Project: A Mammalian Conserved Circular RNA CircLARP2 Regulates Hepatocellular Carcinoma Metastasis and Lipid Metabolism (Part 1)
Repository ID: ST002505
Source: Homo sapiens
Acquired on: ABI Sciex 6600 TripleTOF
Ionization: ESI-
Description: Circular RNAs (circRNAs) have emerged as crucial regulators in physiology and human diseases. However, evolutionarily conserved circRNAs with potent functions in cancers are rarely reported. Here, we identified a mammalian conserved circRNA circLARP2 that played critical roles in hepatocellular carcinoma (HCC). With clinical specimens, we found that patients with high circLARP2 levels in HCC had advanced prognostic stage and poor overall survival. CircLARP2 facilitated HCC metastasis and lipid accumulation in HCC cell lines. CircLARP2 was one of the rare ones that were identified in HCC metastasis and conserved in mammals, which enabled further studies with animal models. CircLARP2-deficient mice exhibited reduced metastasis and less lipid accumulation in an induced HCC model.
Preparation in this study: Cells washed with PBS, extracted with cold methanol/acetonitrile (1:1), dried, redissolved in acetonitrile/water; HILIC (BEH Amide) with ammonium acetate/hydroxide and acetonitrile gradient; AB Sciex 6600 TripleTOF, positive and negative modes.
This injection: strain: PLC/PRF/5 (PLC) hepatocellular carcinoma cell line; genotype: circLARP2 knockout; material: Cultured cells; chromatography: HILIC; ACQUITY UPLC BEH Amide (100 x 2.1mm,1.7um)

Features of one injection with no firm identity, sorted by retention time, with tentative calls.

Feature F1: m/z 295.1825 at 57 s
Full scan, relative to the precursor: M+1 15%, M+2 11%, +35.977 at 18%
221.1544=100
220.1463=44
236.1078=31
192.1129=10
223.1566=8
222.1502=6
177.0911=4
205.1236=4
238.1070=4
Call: Tentatively CC(C)(C)C1=CC(O)(CCC(=O)O)C=C(C(C)(C)C)C1=O (C17H26O4, [M-H]-). What was isolated is the M+2 isotope of that ion.

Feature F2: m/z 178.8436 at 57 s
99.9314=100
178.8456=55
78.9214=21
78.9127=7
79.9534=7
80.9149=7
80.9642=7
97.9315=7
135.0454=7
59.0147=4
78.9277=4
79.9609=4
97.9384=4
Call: Reads as inorganic or metal-containing ion. This scan alone may not settle the call.

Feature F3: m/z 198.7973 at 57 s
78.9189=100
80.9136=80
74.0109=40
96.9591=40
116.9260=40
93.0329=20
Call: Reads as inorganic or metal-containing ion. The spectrum may be mixed.

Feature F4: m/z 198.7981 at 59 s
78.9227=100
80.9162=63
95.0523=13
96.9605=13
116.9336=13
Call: Reads as inorganic or metal-containing ion. This scan alone may not settle the call. The spectrum may be mixed.

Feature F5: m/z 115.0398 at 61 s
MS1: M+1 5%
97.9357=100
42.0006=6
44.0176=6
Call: Likely formula C5H8O3 ([M-H]-, ion C5H7O3-). Some main peaks are unassigned, so the spectrum may be mixed.

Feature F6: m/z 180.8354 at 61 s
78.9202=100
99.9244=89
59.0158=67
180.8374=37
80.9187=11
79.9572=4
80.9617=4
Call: Reads as inorganic or metal-containing ion.

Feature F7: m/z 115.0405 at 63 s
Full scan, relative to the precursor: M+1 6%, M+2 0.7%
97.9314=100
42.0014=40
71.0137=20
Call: Ion formula probably C5H7O3-. Some main peaks are unassigned, so the spectrum may be mixed.

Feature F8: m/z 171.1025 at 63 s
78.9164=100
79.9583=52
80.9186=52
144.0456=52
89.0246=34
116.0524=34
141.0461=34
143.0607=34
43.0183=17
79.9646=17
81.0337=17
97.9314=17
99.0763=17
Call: The ion is C9H15O3-. Some main peaks are unassigned, so the spectrum may be mixed. The spectrum may be mixed.

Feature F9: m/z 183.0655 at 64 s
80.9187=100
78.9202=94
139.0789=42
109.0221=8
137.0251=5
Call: Ion formula probably C9H11O4-. The call may need more than this one scan. Some main peaks are unassigned, so the spectrum may be mixed. The spectrum may be mixed.

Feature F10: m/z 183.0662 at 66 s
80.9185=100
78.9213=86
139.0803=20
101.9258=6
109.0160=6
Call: Ion formula probably C9H11O4-. The call may need more than this one scan. Some main peaks are unassigned, so the spectrum may be mixed.

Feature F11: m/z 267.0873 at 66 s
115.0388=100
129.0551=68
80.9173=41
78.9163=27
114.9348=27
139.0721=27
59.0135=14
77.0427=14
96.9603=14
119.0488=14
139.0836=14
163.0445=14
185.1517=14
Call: Ion formula probably C13H15O6-.

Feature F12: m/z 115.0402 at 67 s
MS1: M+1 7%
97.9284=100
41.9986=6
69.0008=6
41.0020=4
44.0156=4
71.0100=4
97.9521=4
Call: Likely formula C5H8O3 ([M-H]-, ion C5H7O3-). Some main peaks are unassigned, so the spectrum may be mixed.

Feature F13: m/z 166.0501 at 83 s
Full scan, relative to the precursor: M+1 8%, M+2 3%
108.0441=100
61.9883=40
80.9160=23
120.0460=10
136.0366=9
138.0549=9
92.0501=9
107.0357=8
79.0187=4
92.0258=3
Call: The ion is C8H8NO3-. This scan alone may not settle the call.

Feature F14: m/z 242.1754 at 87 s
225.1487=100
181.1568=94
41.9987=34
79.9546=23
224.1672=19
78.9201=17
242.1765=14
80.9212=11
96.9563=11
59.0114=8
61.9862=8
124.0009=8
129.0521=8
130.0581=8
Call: Likely formula C13H25NO3 ([M-H]-, ion C13H24NO3-).

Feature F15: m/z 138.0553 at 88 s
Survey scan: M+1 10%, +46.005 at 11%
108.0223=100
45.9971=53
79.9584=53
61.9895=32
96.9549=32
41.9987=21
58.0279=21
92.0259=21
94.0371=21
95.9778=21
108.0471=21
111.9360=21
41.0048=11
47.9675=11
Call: The ion is C7H8NO2-. Some main peaks are unassigned, so the spectrum may be mixed.
